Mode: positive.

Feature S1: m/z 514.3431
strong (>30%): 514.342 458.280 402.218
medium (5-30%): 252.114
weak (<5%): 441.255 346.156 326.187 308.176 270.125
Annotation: Losses from the precursor: C4H8 to 458.280. Formula candidates: C31H49NO3P+ 0.11. tR 39.6 min.

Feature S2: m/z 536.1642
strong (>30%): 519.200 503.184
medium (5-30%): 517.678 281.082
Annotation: Reads as siloxane background ion. A better scan would help confirm this. tR 40.5 min.

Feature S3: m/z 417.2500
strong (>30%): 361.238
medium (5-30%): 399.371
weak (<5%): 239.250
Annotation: Tentative composition C23H29N8+. tR 40.8 min.

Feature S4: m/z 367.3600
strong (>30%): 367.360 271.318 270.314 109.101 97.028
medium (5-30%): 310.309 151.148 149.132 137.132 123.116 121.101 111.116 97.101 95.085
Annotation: Small ions: 151.148 C11H19+, 149.132 C11H17+, 137.132 C10H17+, 123.116 C9H15+, 121.101 C9H13+, 111.116 C8H15+, 109.101 C8H13+, 97.101 C7H13+, 95.085 C7H11+. tR 39.7 min.

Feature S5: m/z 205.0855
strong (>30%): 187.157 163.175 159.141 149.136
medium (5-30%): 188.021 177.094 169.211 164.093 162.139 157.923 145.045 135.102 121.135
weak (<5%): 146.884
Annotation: Ion formula C12H13O3+; adduct and structure open. A better scan would help confirm this. Much of the strong signal is not assigned to this ion. tR 39.4 min.

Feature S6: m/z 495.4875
strong (>30%): 226.179 [C13H24NO2+] 208.169 [C13H22NO+] 140.143 [C9H18N+]
medium (5-30%): 478.459 [C31H60NO2+ (loss of NH3)] 439.201 383.139 323.342 [C21H43N2+] 309.333 270.314 [C18H40N+] 227.146 226.142 180.174 [C12H22N+] 157.896 109.101 [C8H13+]
Annotation: Tentative composition C31H63N2O2+. tR 41.4 min.

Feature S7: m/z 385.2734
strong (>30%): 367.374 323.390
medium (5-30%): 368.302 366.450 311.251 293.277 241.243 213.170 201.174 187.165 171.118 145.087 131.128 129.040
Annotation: Ion formula C25H37O3+; adduct and structure open. A better scan would help confirm this. tR 39.3 min.

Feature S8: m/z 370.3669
strong (>30%): 352.356 [C23H46NO+ (loss of H2O)] 340.356 [C22H46NO+ (loss of CH2O)] 325.328 310.345 [C21H44N+ (loss of C2H4O2)]
medium (5-30%): 328.080 324.325 [C21H42NO+ (loss of C2H6O)] 314.340 [C20H44NO+ (loss of C3H4O)] 296.330 [C20H42N+ (loss of C3H6O2)] 270.314 [C18H40N+] 111.116 [C8H15+] 109.101 [C8H13+] 100.039 97.101 [C7H13+] 95.085 [C7H11+]
Annotation: Ion formula C23H48NO2+; adduct and structure open. A better scan would help confirm this. tR 39.5 min.

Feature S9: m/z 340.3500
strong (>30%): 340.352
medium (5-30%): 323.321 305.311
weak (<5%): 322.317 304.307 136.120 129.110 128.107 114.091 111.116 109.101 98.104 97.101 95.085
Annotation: Small ions: 111.116 C8H15+, 109.101 C8H13+, 97.101 C7H13+, 95.085 C7H11+. tR 40.6 min.

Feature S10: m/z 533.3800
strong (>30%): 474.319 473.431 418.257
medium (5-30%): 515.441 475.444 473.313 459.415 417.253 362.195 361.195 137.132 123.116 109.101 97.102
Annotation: Small ions: 137.132 C10H17+, 123.116 C9H15+, 109.101 C8H13+, 97.102 C7H13+. tR 40.0 min.

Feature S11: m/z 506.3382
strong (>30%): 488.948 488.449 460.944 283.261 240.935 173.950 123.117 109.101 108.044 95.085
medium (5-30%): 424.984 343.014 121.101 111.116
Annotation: Small ions: 123.117 C9H15+, 121.101 C9H13+, 111.116 C8H15+, 109.101 C8H13+, 95.085 C7H11+. tR 41.1 min.

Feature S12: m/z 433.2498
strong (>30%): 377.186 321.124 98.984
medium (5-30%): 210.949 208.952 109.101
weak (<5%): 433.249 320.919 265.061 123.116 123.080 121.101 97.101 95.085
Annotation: Losses from the precursor: C4H8 to 377.186. Small ions: 109.101 C8H13+. Formula candidates: C25H38O4P+ 0.11. tR 41.1 min.

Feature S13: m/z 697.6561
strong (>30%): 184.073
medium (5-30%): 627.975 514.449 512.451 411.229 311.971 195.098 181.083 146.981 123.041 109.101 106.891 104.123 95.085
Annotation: Small ions: 109.101 C8H13+, 95.085 C7H11+. tR 40.8 min.

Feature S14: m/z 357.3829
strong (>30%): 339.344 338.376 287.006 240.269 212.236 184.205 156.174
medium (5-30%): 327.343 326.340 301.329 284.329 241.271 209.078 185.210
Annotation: Losses from the precursor: CH5N to 326.340. Small ions: 156.174 C10H22N+. tR 41.8 min.

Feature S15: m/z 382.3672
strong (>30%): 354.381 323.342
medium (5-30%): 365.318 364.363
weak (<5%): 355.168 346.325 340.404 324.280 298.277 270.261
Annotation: Ion formula C24H48NO2+; adduct and structure open. A better scan would help confirm this. Much of the strong signal is not assigned to this ion. tR 39.8 min.

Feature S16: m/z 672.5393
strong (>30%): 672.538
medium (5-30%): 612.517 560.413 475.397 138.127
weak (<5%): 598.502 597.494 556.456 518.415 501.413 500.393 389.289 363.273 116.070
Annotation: Losses from the precursor: C2H4O2 to 612.517. Formula candidates: C38H74NO8+ 0.52. The first would be C38H73NO8 as [M+H]+. If C38H74NO8+: main product ions: 612.517 C36H70NO6+, 598.502 C35H68NO6+, 560.413 C30H58NO8+, 556.456 C32H62NO6+, 501.413 C29H57O6+, 500.393 C28H54NO6+, 475.397 C27H55O6+, 389.289 C21H41O6+, 363.273 C19H39O6+, 138.127 C9H16N+, 116.070 C5H10NO2+. tR 40.7 min.

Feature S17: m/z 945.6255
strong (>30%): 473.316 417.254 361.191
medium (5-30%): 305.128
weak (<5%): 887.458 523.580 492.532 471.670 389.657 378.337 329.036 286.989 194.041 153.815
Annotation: Tentative composition C58H91O6P2+. Likely class: Benzene and substituted derivatives. tR 40.4 min.
Ranked candidates for C29H45O3P [2M+H]+: bis(2,4-ditert-butylphenyl) methyl phosphite, COP(Oc1ccc(C(C)(C)C)cc1C(C)(C)C)Oc1ccc(C(C)(C)C)cc1C(C)(C)C, p=0.29 | CC(C)(C)c1ccc(OP(C)(=O)Oc2ccc(C(C)(C)C)cc2C(C)(C)C)c(C(C)(C)C)c1, p=0.11 | none of these, p=0.60

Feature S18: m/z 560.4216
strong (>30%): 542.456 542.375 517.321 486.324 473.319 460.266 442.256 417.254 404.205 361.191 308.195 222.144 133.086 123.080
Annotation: Not annotated. tR 39.7 min.

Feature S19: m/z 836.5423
strong (>30%): 283.262 [C18H35O2+] 227.199 [C14H27O2+] 207.997 184.073 [C5H15NO4P+] 171.137 [C10H19O2+]
medium (5-30%): 749.498 653.598 653.473 651.526 629.544 565.392 309.278 [C20H37O2+] 241.178 [C14H25O3+] 120.966
Annotation: A weak lead: PS 40:6, C46H78NO10P, [M+H]+. tR 41.1 min.

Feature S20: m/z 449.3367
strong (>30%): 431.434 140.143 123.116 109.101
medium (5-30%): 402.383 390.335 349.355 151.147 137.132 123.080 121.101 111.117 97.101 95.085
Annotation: Small ions: 151.147 C11H19+, 140.143 C9H18N+, 137.132 C10H17+, 123.116 C9H15+, 121.101 C9H13+, 111.117 C8H15+, 109.101 C8H13+, 97.101 C7H13+, 95.085 C7H11+. Formula candidates: C26H45N2O4+ 0.33. tR 40.9 min.

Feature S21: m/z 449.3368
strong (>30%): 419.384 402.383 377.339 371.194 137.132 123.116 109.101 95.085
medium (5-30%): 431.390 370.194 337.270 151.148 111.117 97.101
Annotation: Small ions: 151.148 C11H19+, 137.132 C10H17+, 123.116 C9H15+, 111.117 C8H15+, 109.101 C8H13+, 97.101 C7H13+, 95.085 C7H11+. tR 39.2 min.

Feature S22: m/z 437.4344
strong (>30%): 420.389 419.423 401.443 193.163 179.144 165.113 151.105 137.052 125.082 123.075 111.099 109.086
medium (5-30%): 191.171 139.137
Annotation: Tentative composition C29H57O2+. Much of the strong signal is not assigned to this ion. tR 40.4 min.

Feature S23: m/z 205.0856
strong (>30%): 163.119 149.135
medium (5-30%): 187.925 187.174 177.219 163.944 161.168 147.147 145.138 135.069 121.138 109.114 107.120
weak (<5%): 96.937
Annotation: Ion formula C12H13O3+; adduct and structure open. A better scan would help confirm this. Much of the strong signal is not assigned to this ion. tR 41.6 min.

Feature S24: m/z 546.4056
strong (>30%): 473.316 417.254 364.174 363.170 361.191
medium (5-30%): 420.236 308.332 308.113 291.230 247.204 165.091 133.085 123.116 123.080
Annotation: Small ions: 123.116 C9H15+. tR 40.1 min.

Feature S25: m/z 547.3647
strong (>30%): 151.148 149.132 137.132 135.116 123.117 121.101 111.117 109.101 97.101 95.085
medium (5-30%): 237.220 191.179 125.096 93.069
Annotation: Small ions: 151.148 C11H19+, 149.132 C11H17+, 137.132 C10H17+, 135.116 C10H15+, 123.117 C9H15+, 121.101 C9H13+, 111.117 C8H15+, 109.101 C8H13+, 97.101 C7H13+, 95.085 C7H11+, 93.069 C7H9+. Formula candidates: C32H51O7+ 0.22. tR 41.0 min.

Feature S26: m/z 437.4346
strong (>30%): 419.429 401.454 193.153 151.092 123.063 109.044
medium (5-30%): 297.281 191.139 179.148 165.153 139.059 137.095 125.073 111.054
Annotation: Ion formula C29H57O2+; adduct and structure open. A better scan would help confirm this. Much of the strong signal is not assigned to this ion. tR 41.4 min.

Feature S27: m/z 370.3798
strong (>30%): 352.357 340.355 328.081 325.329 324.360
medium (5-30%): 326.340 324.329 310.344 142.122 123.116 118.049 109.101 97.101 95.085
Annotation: Small ions: 123.116 C9H15+, 118.049 C4H8NO3+, 109.101 C8H13+, 97.101 C7H13+, 95.085 C7H11+. tR 41.5 min.

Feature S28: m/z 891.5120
strong (>30%): 507.246 505.231 409.270 407.254 387.288 385.272 120.966
medium (5-30%): 489.235 487.219 425.264 195.002 [C3H9NaO6P+] 176.992 [C3H7NaO5P+] 93.070 [C7H9+]
weak (<5%): 119.085 [C9H11+]
Annotation: C50H77NaO10P+; most likely C50H77O10P as [M+Na]+. No structure assigned. Likely class: Glycerophospholipids. tR 41.9 min.

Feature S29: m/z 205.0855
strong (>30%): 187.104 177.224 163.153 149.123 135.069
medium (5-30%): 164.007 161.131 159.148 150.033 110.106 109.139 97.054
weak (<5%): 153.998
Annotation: Ion formula C12H13O3+; adduct and structure open. A better scan would help confirm this. Much of the strong signal is not assigned to this ion. tR 40.5 min.

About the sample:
Organism: Homo sapiens
Instrument: LTQ Orbitrap Velos
Study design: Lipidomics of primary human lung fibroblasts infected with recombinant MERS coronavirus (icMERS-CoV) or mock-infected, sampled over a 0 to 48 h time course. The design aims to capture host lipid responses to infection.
Preparation in this study: MPLEx chloroform/methanol extraction of cells, lipid (organic) phase dried; LC-MS/MS lipidomics in positive mode on a C18 HSS T3 column, LTQ Orbitrap Velos.
Sample metadata: time: 48 h; treatment: mock infection (control); method: lipidomics LC-MS/MS, HSST3 column, positive mode; material: primary lung fibroblasts
Dataset: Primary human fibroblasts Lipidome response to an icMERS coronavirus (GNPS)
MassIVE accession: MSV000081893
